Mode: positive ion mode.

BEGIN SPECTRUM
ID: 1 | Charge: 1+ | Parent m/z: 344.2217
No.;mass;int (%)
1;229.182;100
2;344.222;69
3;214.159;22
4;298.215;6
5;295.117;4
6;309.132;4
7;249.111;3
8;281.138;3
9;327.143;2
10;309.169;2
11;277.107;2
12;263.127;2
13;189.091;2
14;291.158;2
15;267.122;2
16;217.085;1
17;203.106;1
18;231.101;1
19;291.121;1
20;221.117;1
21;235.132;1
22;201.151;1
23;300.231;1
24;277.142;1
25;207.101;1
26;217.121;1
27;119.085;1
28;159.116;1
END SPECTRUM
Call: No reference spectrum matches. Formula: undetermined. Retention time: 6.2 min.

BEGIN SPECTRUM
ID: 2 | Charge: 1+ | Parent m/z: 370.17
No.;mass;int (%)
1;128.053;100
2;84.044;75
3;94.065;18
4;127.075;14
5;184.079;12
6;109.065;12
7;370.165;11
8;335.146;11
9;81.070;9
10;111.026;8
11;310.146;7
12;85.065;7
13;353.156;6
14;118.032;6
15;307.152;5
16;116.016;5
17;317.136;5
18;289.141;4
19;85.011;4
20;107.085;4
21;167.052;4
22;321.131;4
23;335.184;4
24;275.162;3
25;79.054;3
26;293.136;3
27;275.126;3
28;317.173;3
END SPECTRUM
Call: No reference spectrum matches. Formula: undetermined. Low-mass fragments fit 127.075 C7H11O2+, 109.065 C7H9O+, 94.065 C6H8N+, 85.065 C5H9O+, 84.044 C4H6NO+, 81.070 C6H9+. Often a marker: 84.044 (glutamate or glutamine fragment); isomers are possible. Retention time: 6.2 min.

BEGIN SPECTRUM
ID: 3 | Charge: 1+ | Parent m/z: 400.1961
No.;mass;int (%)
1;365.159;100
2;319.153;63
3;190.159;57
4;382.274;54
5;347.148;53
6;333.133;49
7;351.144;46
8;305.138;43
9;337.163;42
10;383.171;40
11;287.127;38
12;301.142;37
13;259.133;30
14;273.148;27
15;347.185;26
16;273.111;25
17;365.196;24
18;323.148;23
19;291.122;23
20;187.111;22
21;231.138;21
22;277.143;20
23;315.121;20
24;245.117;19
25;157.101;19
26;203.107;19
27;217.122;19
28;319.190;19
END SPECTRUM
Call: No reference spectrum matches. Formula: undetermined. Low-mass fragments fit 157.101 C12H13+. Retention time: 6.3 min.

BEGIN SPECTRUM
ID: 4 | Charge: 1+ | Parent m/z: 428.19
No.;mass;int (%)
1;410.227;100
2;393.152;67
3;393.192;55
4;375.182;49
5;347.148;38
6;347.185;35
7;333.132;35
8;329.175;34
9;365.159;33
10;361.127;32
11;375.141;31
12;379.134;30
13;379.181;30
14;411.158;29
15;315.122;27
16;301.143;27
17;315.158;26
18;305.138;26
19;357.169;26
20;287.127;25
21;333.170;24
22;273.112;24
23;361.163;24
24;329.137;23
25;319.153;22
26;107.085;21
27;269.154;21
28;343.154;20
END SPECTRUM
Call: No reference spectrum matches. Formula: undetermined. Low-mass fragments fit 107.085 C8H11+. Retention time: 6.3 min.

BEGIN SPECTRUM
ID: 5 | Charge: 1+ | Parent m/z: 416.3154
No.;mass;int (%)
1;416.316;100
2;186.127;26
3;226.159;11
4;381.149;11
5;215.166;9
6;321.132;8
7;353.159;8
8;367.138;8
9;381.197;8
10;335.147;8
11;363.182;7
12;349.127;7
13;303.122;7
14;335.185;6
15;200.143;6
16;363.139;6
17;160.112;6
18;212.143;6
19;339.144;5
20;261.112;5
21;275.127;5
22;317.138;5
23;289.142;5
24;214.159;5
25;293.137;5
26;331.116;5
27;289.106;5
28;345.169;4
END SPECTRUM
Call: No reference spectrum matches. Formula: undetermined. Low-mass fragments fit 160.112 C11H14N+. Retention time: 6.2 min.

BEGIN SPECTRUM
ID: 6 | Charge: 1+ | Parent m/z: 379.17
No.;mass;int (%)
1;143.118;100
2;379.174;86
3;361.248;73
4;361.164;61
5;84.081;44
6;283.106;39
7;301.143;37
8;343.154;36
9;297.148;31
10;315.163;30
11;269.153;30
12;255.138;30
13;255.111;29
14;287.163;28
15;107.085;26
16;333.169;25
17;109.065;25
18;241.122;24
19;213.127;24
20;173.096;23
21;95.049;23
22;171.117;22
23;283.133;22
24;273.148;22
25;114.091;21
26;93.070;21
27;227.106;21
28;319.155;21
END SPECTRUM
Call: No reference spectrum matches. Formula: undetermined. Low-mass fragments fit 171.117 C13H15+, 143.118 C7H15N2O+, 114.091 C6H12NO+, 109.065 C7H9O+, 107.085 C8H11+, 95.049 C6H7O+, 93.070 C7H9+, 84.081 C5H10N+. Often a marker: 84.081 (lysine or pipecolate immonium); isomers are possible. Retention time: 6.3 min.

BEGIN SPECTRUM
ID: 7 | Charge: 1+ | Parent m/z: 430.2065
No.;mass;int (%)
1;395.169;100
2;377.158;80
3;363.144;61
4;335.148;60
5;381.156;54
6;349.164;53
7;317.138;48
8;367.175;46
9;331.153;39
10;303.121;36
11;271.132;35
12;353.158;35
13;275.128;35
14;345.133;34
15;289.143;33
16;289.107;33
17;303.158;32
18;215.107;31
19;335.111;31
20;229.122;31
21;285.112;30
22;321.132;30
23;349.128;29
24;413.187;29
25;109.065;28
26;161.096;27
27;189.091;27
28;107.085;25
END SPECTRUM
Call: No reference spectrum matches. Formula: undetermined. Low-mass fragments fit 109.065 C7H9O+, 107.085 C8H11+. Retention time: 6.2 min.

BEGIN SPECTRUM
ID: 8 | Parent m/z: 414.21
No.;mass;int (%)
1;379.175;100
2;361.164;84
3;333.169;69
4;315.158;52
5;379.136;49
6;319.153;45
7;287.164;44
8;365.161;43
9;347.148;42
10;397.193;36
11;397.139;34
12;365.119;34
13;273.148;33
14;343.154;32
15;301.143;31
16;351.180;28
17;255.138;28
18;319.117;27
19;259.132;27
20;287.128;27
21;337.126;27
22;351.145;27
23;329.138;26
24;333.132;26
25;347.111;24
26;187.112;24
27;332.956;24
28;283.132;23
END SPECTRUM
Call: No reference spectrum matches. Formula: undetermined. Retention time: 6.2 min.
